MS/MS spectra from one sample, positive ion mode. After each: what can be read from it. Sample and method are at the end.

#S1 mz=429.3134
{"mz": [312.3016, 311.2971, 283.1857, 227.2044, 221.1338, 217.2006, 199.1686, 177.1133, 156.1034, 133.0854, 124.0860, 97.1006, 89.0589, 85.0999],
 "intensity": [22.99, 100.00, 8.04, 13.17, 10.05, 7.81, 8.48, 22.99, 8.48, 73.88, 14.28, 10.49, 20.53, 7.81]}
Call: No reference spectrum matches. Formula: undetermined. Small ions: 133.0854 C6H13O3+, 124.0860 C6H10N3+, 97.1006 C7H13+, 89.0589 C4H9O2+. Elutes at 8.0 min.

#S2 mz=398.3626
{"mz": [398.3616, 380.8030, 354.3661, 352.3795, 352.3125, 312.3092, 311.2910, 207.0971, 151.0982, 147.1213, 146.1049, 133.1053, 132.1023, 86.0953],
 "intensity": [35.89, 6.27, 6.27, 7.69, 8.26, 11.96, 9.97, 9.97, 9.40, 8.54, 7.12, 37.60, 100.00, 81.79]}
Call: [M+H]+ of C24H47NO3; a weak lead is 4-methyl-2-(octadecanoylamino)pentanoic acid, CCCCCCCCCCCCCCCCCC(=O)NC(CC(C)C)C(=O)O or something close to it. A better scan would help confirm this. Confidence 0.52. Elutes at 8.0 min.
Possible structures for C24H47NO3 [M+H]+ (probability): 4-methyl-2-(octadecanoylamino)pentanoic acid, CCCCCCCCCCCCCCCCCC(=O)NC(CC(C)C)C(=O)O: 31% | 2-(octadecanoylamino)hexanoic acid, CCCCCCCCCCCCCCCCCC(=O)NC(CCCC)C(=O)O: 12% | 3-methyl-2-(octadecanoylamino)pentanoic acid, CCCCCCCCCCCCCCCCCC(=O)NC(C(=O)O)C(C)CC: 4% | other: 53%
Fragment ions: 398.3616 C24H48NO3+ (precursor) | 132.1023 C6H14NO2+ | 86.0953 C5H12N+

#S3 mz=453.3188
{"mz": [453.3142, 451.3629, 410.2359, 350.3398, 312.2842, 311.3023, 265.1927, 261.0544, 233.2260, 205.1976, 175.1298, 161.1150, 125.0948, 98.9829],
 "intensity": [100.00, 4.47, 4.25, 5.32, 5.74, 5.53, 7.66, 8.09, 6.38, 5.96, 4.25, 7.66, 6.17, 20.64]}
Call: Ion formula probably C24H46NaO6+. A better scan would help confirm this. Elutes at 8.0 min.

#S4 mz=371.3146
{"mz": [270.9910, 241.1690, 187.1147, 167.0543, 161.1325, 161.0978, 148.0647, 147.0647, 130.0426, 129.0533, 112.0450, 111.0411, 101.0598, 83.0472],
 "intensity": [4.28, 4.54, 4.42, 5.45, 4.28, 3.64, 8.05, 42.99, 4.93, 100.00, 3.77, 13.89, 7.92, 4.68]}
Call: The ion is C22H43O4+. A better scan would help confirm this. Confidence 0.97. Elutes at 8.3 min.
Fragment ions: 161.1325 C12H17+ | 147.0647 C6H11O4+ | 129.0533 C6H9O3+ | 101.0598 C5H9O2+

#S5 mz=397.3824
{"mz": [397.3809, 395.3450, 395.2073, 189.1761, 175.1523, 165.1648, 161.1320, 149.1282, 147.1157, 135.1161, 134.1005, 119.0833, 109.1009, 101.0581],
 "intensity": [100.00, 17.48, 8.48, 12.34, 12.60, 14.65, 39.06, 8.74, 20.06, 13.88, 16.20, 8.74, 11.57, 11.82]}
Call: Ion formula probably C29H49+. Elutes at 8.3 min.

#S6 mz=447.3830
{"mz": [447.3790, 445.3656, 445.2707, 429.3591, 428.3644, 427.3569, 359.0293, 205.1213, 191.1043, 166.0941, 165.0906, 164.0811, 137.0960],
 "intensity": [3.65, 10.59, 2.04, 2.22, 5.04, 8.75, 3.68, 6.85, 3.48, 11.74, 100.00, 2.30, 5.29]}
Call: [M+H]+ of C29H50O3; a weak lead is Cc1c(C)c2c(c(C)c1O)CCC(C)(CCCC(C)CC(O)CC(C)CCCC(C)C)O2 or something close to it. Class: Prenol lipids. Confidence 0.52. Elutes at 8.1 min.
Possible structures for C29H50O3 [M+H]+ (probability): 13-hydroxy-alpha-tocopherol, Cc1c(C)c2c(c(C)c1O)CCC(C)(CCCC(C)CCCC(C)CCCC(C)CO)O2: 30% | Cc1c(C)c2c(c(C)c1O)CCC(C)(CCCC(C)CC(O)CC(C)CCCC(C)C)O2: 11% | Cc1c(C)c2c(c(C)c1O)CCC(C)(CCCC(C)CCCC(C)CCCC(C)(C)O)O2: 6% | Tocopherylquinone, CC1=C(C)C(=O)C(CCC(C)(O)CCCC(C)CCCC(C)CCCC(C)C)=C(C)C1=O: 3% | other: 50%
Fragment ions: 447.3790 C29H51O3+ (precursor) | 205.1213 C13H17O2+ | 165.0906 C10H13O2+ | 137.0960 C9H13O+

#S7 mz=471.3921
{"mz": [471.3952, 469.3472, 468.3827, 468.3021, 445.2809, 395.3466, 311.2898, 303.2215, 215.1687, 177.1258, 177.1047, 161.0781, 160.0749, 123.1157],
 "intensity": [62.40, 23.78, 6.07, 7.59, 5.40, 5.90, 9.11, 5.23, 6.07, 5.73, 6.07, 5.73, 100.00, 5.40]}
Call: [M+H]+ of C30H50N2O2; a weak lead is N-arachinoyl-5-hydroxytryptamide, CCCCCCCCCCCCCCCCCCCC(=O)NCCc1c[nH]c2ccc(O)cc12 or something close to it. A better scan would help confirm this. Confidence 0.62. Elutes at 8.1 min.
Possible structures for C30H50N2O2 [M+H]+ (probability): N-arachinoyl-5-hydroxytryptamide, CCCCCCCCCCCCCCCCCCCC(=O)NCCc1c[nH]c2ccc(O)cc12: 35% | CCCCCCCCCCCCCCCCCCCC(=O)NCCc1c[nH]c2c(O)cccc12 (in silico): 3% | other: 62%
Fragment ions: 471.3952 C30H51N2O2+ (precursor) | 177.1258 C12H17O+ | 160.0749 C10H10NO+ | 123.1157 C9H15+

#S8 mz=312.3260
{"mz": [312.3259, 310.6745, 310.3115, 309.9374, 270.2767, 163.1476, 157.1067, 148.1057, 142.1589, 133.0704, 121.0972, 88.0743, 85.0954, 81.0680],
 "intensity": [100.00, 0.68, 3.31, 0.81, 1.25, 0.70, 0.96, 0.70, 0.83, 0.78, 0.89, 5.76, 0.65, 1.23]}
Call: The ion is C20H42NO+. A better scan would help confirm this. Elutes at 8.0 min.

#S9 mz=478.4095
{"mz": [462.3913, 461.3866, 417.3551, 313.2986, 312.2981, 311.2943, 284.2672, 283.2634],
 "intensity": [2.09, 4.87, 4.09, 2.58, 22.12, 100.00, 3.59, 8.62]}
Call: The ion is C26H56NO6+. Much of the strong signal is not assigned to this ion. Elutes at 8.2 min.

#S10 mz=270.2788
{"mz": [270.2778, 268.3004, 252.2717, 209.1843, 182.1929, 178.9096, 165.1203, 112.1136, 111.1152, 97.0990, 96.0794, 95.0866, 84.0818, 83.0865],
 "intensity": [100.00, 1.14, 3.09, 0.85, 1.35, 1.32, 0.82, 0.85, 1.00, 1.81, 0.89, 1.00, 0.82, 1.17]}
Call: The ion is C17H36NO+. Elutes at 8.1 min.

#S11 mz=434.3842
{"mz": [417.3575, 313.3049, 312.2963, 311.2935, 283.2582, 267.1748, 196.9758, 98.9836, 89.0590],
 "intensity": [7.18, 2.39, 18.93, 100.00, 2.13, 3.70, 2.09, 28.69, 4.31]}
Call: The ion is C24H52NO5+. Much of the strong signal is not assigned to this ion. Elutes at 8.2 min.

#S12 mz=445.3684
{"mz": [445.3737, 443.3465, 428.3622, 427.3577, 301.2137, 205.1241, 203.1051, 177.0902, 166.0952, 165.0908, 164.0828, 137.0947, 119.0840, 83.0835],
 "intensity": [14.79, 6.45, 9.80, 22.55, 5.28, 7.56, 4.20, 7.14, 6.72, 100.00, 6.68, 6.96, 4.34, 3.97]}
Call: C29H49O3+; most likely C29H48O3 as [M+H]+. No structure assigned. Class: Prenol lipids. Confidence 0.81. Elutes at 8.1 min.
Possible structures for C29H48O3 [M+H]+ (probability): Cc1c(C)c2c(c(C)c1O)CC(=O)C(C)(CCCC(C)CCCC(C)CCCC(C)C)O2: 4% | Cc1c(C)c2c(c(C)c1O)CCC(C)(CCCC(C)CCCC(C)CCCC(C)C=O)O2 (in silico): 3% | Cc1c(C)c2c(c(C)c1O)CCC(C)(CCCC(C)CCCC(C)CCCC1(C)CO1)O2 (in silico): 3% | other: 90%
Fragment ions: 301.2137 C20H29O2+ (loss of C9H20O) | 203.1051 C13H15O2+ | 177.0902 C11H13O2+ | 165.0908 C10H13O2+ | 137.0947 C9H13O+

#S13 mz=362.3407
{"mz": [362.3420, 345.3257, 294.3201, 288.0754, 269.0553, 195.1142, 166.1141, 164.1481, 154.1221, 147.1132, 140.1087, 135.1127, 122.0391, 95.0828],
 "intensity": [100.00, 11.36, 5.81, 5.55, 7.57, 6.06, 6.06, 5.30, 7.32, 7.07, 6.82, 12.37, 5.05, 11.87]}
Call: Ion formula probably C24H44NO+. A better scan would help confirm this. Elutes at 8.2 min.

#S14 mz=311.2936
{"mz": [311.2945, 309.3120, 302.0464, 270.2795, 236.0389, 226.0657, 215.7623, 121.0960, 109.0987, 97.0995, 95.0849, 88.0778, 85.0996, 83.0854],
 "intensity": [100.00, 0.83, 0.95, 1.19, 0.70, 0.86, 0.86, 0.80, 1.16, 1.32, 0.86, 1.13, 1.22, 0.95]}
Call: C20H39O2+; most likely C20H38O2 as [M+H]+. No structure assigned. Elutes at 8.1 min.

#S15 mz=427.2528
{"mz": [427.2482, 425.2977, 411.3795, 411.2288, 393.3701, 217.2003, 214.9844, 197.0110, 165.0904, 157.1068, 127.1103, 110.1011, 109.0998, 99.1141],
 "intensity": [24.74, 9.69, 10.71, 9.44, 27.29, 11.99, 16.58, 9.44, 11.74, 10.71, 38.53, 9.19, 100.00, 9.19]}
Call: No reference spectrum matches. Formula: undetermined. Elutes at 8.3 min.

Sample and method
Organism: Homo sapiens
MS platform: maXis
Study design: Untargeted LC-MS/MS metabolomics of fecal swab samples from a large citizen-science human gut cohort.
Clinical group: unhealthy (not otherwise specified)
Extract: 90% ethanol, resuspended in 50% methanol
Material: feces
Project: AmericanGut3K dataset
Keywords: Fecal
